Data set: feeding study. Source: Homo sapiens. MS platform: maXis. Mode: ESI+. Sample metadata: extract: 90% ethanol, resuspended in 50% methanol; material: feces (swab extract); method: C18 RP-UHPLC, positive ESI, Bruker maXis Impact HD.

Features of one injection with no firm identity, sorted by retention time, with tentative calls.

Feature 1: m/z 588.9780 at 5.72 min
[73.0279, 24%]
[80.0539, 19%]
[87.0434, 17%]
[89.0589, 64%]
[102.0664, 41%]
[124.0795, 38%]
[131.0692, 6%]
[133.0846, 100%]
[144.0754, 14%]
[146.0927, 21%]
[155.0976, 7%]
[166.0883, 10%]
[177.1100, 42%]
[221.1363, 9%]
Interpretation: Small ions: 144.0754 C5H10N3O2+, 89.0589 C4H9O2+, 87.0434 C4H7O2+, 73.0279 C3H5O2+. Possible markers: 89.0589 (polyethylene glycol unit).

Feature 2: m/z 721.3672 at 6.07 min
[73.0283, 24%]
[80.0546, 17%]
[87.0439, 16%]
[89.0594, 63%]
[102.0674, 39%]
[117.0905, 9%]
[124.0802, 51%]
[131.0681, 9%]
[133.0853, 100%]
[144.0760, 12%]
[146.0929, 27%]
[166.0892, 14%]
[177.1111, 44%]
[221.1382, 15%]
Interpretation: Small ions: 89.0594 C4H9O2+, 87.0439 C4H7O2+, 73.0283 C3H5O2+. Possible markers: 89.0594 (polyethylene glycol unit).

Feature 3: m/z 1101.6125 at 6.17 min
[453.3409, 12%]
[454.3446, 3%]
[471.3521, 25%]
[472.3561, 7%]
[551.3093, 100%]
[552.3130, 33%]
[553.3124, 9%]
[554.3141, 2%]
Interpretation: Best ion formula, uncertain: C60H93O14S2+. This ion alone may not settle the call. Much of the strong signal is not assigned to this ion.

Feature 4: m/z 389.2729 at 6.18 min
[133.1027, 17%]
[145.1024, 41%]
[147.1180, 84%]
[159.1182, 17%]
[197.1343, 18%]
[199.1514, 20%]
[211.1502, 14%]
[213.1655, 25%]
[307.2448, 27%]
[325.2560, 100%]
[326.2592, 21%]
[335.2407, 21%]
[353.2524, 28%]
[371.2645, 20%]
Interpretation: [M+H]+ of C24H36O4; best candidate, uncertain: 3,12-Diketocholanic acid, CC(CCC(=O)O)C1CCC2C3CCC4CC(=O)CCC4(C)C3CC(=O)C12C. Confidence 0.69.
Ranked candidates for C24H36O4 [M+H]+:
  3,12-Diketocholanic acid, CC(CCC(=O)O)C1CCC2C3CCC4CC(=O)CCC4(C)C3CC(=O)C12C 0.69
  7,12-Dioxo-5beta-cholan-24-oic acid, CC(CCC(=O)O)C1CCC2C3C(=O)CC4CCCCC4(C)C3CC(=O)C12C 0.03
  none of these 0.28
Peak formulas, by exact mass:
  145.1024 C11H13+
  147.1180 C11H15+
  159.1182 C12H15+
  197.1343 C15H17+ (C9H20O4 lost)
  211.1502 C16H19+ (C8H18O4 lost)
  213.1655 C16H21+ (C8H16O4 lost)
  307.2448 C23H31+ (CH6O4 lost)
  325.2560 C23H33O+ (CH2O2 + H2O lost)

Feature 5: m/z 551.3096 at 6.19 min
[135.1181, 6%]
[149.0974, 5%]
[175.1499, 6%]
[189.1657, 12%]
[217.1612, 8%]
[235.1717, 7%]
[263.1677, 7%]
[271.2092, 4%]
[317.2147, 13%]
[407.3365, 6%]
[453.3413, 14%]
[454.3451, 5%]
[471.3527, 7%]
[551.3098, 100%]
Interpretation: Likely formula C30H46O7S ([M+H]+, ion C30H47O7S+). Confidence 0.99.
Ranked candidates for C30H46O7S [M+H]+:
  CC1(C(=O)O)CCC2(C)CCC3(C)C(=CC(=O)C4C5(C)CCC(OS(=O)(=O)O)C(C)(C)C5CCC43C)C2C1 (in silico) 0.20
  none of these 0.80
Peak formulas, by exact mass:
  135.1181 C10H15+
  149.0974 C10H13O+
  217.1612 C12H25OS+
  263.1677 C13H27O3S+
  271.2092 C16H31OS+
  317.2147 C17H33O3S+
  551.3098 C30H47O7S+ precursor

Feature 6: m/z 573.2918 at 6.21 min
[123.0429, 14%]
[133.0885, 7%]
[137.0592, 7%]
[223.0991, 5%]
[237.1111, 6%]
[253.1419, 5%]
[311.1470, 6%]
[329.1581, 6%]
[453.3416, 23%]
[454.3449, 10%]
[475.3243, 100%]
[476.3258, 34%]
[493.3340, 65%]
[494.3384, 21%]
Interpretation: Best ion formula, uncertain: C30H46NaO7S+. A better scan would help confirm this. Much of the strong signal is not assigned to this ion.

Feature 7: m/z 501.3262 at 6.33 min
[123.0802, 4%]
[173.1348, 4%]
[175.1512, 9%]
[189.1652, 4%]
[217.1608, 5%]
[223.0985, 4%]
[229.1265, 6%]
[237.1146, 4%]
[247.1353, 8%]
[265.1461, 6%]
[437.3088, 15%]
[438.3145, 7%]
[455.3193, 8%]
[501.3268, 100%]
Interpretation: Mass differences fit CH2O2 to 455.3193, CH2O2 + H2O to 437.3088. Ranked ion formulas (unconfirmed): C27H49O6S+ (96% of fragment height).

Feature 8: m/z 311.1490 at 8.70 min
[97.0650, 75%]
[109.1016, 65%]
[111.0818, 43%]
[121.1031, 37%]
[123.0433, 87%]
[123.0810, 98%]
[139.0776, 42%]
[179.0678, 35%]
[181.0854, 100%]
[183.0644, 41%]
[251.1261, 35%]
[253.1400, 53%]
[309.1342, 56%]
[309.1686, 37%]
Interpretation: Best ion formula, uncertain: C14H24NaO6+. This spectrum alone may not be enough to confirm it. Confidence 0.70.
Peak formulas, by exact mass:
  97.0650 C6H9O+
  109.1016 C8H13+
  111.0818 C7H11O+
  123.0810 C8H11O+ (C6H13NaO5 lost)
  179.0678 C8H12NaO3+ (C6H12O3 lost)
  251.1261 C12H20NaO4+ (C2H4O2 lost)
  253.1400 C12H22NaO4+ (C2H2O2 lost)

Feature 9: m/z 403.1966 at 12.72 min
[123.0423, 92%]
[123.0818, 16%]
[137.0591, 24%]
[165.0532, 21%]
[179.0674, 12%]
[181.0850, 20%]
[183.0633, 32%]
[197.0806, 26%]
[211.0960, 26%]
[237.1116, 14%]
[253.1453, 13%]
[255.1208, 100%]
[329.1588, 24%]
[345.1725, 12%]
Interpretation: Small ions: 123.0818 C8H11O+. Ranked ion formulas (unconfirmed): C20H27N4O5+ (86% of fragment height).
